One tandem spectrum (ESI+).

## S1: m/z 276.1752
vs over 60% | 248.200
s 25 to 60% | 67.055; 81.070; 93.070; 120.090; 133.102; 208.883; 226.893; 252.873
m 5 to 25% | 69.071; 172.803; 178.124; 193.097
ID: Ion formula probably C20H22N+. This scan alone may not settle the call. tR 395 s.

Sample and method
Source given for the study: chemicals
Mass spectrometer: Q Exactive Plus
Time: 10080 min
Dose: 0.005 uM
Setting: Metal surface
Material: cyclobenzaprine
Title: Swabbing Project Massive Documents data
